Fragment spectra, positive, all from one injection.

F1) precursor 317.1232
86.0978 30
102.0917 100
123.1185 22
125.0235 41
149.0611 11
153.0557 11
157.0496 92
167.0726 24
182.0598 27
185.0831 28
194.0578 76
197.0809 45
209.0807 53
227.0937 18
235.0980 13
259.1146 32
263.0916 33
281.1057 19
Losses from the precursor: 3 H2O to 263.0916. By mass alone: 125.0235 C6H5O3+, 102.0917 C5H12NO+. tR 0.6 min.

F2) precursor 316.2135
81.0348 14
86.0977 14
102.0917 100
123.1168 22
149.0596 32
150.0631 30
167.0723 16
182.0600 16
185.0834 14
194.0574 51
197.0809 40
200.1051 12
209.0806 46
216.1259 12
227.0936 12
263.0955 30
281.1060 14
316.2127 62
By mass alone: 123.1168 C9H15+, 102.0917 C5H12NO+. tR 0.6 min.

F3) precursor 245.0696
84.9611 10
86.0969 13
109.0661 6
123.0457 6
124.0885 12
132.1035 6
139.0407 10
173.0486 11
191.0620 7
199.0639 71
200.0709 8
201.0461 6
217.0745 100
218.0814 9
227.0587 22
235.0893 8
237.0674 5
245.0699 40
Reads as metal adduct ion. (p = 0.85). tR 0.7 min.

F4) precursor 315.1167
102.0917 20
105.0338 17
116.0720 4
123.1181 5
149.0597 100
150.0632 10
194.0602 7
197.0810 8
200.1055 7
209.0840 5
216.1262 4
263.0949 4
By mass alone: 102.0917 C5H12NO+. Candidate ion formulas, none certain: C17H19N2O2S+ (score 0.17, explains 58%). tR 0.8 min.

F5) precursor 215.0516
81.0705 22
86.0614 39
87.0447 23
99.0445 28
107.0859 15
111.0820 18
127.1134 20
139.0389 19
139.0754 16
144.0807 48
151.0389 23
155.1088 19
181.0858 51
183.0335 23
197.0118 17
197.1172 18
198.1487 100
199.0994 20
By mass alone: 99.0445 C5H7O2+, 87.0447 C4H7O2+. tR 1.8 min.

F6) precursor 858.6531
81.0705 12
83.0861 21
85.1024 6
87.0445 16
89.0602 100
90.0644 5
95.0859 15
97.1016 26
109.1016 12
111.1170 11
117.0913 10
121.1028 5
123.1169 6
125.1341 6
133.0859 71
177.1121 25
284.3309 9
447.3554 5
Likely formula C44H88O14 ([M+NH4]+, ion C44H92NO14+). (p = 0.88). tR 6.0 min.
Peak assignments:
- 81.0705: C6H9+
- 83.0861: C6H11+
- 87.0445: C4H7O2+
- 89.0602: C4H9O2+
- 95.0859: C7H11+
- 97.1016: C7H13+
- 109.1016: C8H13+
- 111.1170: C8H15+
- 117.0913: C6H13O2+
- 123.1169: C9H15+
- 177.1121: C8H17O4+
- 284.3309: C19H42N+
Chance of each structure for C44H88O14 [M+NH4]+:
- CCCCCCCCC=CCCCCCCCCOCCOCCOCCOCCOCCOCCOCCOCCOCCOCCOCCOCCOCCO (in silico) 14%
- something else 86%

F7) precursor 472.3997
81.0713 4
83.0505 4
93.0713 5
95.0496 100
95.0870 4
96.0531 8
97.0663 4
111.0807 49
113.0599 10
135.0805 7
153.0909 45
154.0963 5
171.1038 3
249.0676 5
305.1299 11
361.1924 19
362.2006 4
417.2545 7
Ion formula probably C25H55NNaO5+. Another ion of the same compound would help confirm this. (p = 0.70). tR 6.1 min.
Peak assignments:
- 95.0496: C6H7O+
- 111.0807: C7H11O+
- 113.0599: C6H9O2+
- 153.0909: C9H13O2+

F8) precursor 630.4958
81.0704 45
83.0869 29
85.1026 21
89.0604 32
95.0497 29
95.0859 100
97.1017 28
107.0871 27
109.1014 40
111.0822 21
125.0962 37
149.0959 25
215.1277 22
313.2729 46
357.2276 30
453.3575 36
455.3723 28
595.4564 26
Ion formula probably C35H68NO8+. tR 6.1 min.
Peak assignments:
- 81.0704: C6H9+
- 95.0497: C6H7O+
- 95.0859: C7H11+
- 97.1017: C7H13+
- 109.1014: C8H13+
- 215.1277: C11H19O4+
- 313.2729: C19H37O3+
- 357.2276: C19H33O6+
- 453.3575: C27H49O5+
- 455.3723: C27H51O5+
- 595.4564: C35H63O7+

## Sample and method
Listed for the study as a whole: Homo sapiens, environmental samples
Instrument: Orbitrap (Q-Exactive)
Study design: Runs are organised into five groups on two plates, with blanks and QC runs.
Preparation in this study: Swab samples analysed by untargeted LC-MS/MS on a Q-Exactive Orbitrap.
Sample: material: swab
MassIVE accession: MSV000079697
